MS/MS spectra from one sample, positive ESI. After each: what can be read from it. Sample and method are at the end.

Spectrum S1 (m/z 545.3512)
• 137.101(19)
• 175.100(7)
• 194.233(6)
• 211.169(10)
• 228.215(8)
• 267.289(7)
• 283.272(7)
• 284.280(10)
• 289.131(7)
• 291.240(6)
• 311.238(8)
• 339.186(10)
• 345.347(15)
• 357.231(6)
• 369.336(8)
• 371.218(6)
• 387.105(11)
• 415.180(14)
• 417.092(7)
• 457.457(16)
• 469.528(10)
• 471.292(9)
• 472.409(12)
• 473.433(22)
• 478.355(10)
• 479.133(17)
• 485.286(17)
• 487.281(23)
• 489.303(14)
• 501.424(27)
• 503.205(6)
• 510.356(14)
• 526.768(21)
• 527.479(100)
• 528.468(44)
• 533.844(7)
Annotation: Tentative composition C31H50N2O4P+. This ion alone may not settle the call. RT 373 s.

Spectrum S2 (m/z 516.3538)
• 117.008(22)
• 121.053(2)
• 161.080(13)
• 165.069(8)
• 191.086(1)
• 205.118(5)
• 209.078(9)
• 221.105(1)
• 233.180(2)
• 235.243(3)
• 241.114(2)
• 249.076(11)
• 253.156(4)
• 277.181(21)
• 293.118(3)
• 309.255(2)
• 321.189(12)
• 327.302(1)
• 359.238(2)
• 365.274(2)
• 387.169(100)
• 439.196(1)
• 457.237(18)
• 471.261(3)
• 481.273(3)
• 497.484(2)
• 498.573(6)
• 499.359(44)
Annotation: Ion formula C27H50NO8+; adduct and structure open. This scan alone may not settle the call. Much of the strong signal is not assigned to this ion. RT 386 s.

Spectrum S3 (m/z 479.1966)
• 101.060(1)
• 117.010(49)
• 127.016(46) (C2H8O4P+)
• 147.021(38) (C5H8O3P+)
• 147.080(1)
• 159.021(4) (C6H8O3P+)
• 161.037(2)
• 165.032(8) (C5H10O4P+)
• 172.977(2)
• 179.047(29) (C6H12O4P+)
• 188.972(3)
• 193.063(1)
• 195.042(9) (C6H12O5P+)
• 197.058(2)
• 206.983(5) (C2H9O7P2+)
• 209.058(22) (C7H14O5P+)
• 211.053(9) (C10H12O3P+)
• 213.053(1)
• 215.084(3)
• 227.069(12)
• 243.019(27) (C6H13O6P2+)
• 259.014(1)
• 267.115(3)
• 273.030(100) (C7H15O7P2+)
• 297.126(2)
• 323.178(11) (C18H28O3P+)
• 353.189(19) (C19H30O4P+)
• 419.246(1)
• 419.854(2)
• 447.172(1)
• 479.195(18) (precursor)
Annotation: Ion C21H37O8P2+, likely [M+H]+ of C21H36O8P2; structure open. Estimated probability 0.81. RT 394 s.
Ranked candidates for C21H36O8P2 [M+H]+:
COP(=O)(OC)OCC1(CO)COP(Oc2ccc(C(C)(C)C)cc2C(C)(C)C)OC1 (in silico): 13%
other: 87%

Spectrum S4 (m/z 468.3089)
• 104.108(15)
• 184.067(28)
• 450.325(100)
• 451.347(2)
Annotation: Ion formula C22H47NO7P+; adduct and structure open. Much of the strong signal is not assigned to this ion. RT 374 s.

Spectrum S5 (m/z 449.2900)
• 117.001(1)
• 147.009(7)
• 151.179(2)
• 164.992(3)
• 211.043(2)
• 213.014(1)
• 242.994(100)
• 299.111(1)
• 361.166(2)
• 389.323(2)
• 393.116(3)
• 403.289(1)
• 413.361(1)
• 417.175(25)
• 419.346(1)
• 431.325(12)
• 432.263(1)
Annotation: Tentative formulas, best first: C26H41O6+ (33% of fragment height). RT 380 s.

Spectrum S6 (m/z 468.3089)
• 104.100(14)
• 184.066(27)
• 390.190(2)
• 436.177(2)
• 450.298(100) (C22H45NO6P+ (loss of H2O))
• 451.332(3)
Annotation: Ion formula C22H47NO7P+; adduct and structure open. Likely class: Glycerophospholipids. This scan alone may not settle the call. Estimated probability 0.93. RT 382 s.

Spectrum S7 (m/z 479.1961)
• 97.065(2)
• 99.044(2)
• 101.059(2)
• 117.010(68)
• 121.101(2)
• 123.081(3)
• 127.016(62) (C2H8O4P+)
• 147.021(50) (C5H8O3P+)
• 147.081(2)
• 159.021(5) (C6H8O3P+)
• 165.032(10) (C5H10O4P+)
• 179.047(38) (C6H12O4P+)
• 188.971(3)
• 195.042(12) (C6H12O5P+)
• 206.982(6) (C2H9O7P2+)
• 209.058(24) (C7H14O5P+)
• 211.053(11) (C10H12O3P+)
• 213.054(2)
• 215.084(3)
• 227.069(12)
• 243.019(26) (C6H13O6P2+)
• 259.014(2)
• 263.901(3)
• 267.115(3)
• 273.030(100) (C7H15O7P2+)
• 304.905(6)
• 322.917(5)
• 323.178(12) (C18H28O3P+)
• 337.274(4)
• 338.280(4)
• 343.194(2)
• 353.189(22) (C19H30O4P+)
• 360.840(10)
• 419.246(3)
• 419.854(24)
• 420.855(2)
Annotation: Ion C21H37O8P2+, likely [M+H]+ of C21H36O8P2; structure open. Estimated probability 0.80. RT 404 s.
Ranked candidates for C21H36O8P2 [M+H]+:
COP(=O)(OC)OCC1(CO)COP(Oc2ccc(C(C)(C)C)cc2C(C)(C)C)OC1 (in silico): 13%
other: 87%

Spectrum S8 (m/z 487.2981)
• 319.110(19) (C17H20O4P+)
• 375.173(100) (C21H28O4P+)
• 431.236(15) (C25H36O4P+ (loss of C4H8))
• 487.299(1) (precursor)
Annotation: Tentatively CC(C)(C)c1cc2c(c(C(C)(C)C)c1)OP(=O)(O)Oc1c(cc(C(C)(C)C)cc1C(C)(C)C)C2 (C29H43O4P, [M+H]+). Estimated probability 0.53. RT 373 s.
Ranked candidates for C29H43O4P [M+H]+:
CC(C)(C)c1cc2c(c(C(C)(C)C)c1)OP(=O)(O)Oc1c(cc(C(C)(C)C)cc1C(C)(C)C)C2: 53%
CC(C)(C)c1ccc2c(C(C)(C)C)c1Cc1c(C(C)(C)C)ccc(c1C(C)(C)C)OP(=O)(O)O2: 4%
COP1(=O)Oc2c(cc(C(C)(C)C)cc2C(C)(C)C)-c2cc(C(C)(C)C)cc(C(C)(C)C)c2O1: 4%
CC(C)(C)c1cc2c(c(C(C)(C)C)c1)Cc1c(cc(C(C)(C)C)cc1C(C)(C)C)OP(=O)(O)O2: 4%
other: 35%

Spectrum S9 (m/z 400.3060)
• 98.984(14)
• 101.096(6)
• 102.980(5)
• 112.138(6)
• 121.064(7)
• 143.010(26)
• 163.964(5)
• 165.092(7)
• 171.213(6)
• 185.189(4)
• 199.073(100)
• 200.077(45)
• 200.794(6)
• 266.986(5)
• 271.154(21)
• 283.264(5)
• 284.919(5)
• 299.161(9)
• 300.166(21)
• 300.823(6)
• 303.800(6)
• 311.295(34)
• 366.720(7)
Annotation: Tentative composition C22H42NO5+. This scan alone may not settle the call. Much of the strong signal is not assigned to this ion. RT 375 s.

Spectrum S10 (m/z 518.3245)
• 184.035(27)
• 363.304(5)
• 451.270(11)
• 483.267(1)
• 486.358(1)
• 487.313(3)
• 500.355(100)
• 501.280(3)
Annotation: Ion formula C26H49NO7P+; adduct and structure open. This scan alone may not settle the call. Much of the strong signal is not assigned to this ion. RT 369 s.

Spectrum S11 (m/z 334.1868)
• 95.086(30) (C7H11+)
• 97.065(100) (C6H9O+)
• 99.044(64) (C5H7O2+)
• 101.060(63) (C5H9O2+)
• 107.103(17)
• 109.066(32) (C7H9O+)
• 113.060(39) (C6H9O2+)
• 115.076(50) (C6H11O2+)
• 123.080(30) (C8H11O+)
• 131.071(49) (C6H11O3+)
• 169.085(62) (C9H13O3+)
• 215.129(82) (C11H19O4+)
• 246.814(18)
Annotation: Tentative composition C15H28NO7+. The call may need more than this one scan. Estimated probability 0.82. RT 395 s.

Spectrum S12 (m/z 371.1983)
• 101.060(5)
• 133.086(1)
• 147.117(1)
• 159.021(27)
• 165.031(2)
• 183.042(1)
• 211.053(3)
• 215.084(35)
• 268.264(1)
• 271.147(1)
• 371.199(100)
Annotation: Likely metal adduct ion. Estimated probability 0.51. RT 398 s.

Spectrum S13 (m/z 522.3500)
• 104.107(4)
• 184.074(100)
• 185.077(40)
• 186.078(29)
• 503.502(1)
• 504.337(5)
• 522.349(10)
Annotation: Tentatively the lipid LPC 18:2 (C26H50NO7P, [M+H]+). The selected precursor is its M+2 isotope peak. Estimated probability 0.50. RT 401 s.

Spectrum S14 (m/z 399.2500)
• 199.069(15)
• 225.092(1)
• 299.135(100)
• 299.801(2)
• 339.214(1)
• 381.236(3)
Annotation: Ion formula C18H40O7P+; adduct and structure open. This scan alone may not settle the call. Much of the strong signal is not assigned to this ion. RT 383 s.

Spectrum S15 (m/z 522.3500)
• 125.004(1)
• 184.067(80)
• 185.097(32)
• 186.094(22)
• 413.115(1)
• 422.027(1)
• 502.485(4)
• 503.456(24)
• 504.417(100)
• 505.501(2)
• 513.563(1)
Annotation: Tentative composition C26H51NO7P+. The selected precursor is its M+2 isotope peak. RT 402 s.

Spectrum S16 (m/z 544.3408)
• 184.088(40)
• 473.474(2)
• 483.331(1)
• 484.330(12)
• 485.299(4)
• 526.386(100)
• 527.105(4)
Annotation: Tentative composition C28H51NO7P+. This scan alone may not settle the call. Much of the strong signal is not assigned to this ion. RT 400 s.

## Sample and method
Instrument: LTQ Velos ETD
Run type: pooled QC
Method: LC-MS/MS lipidomics positive mode
Data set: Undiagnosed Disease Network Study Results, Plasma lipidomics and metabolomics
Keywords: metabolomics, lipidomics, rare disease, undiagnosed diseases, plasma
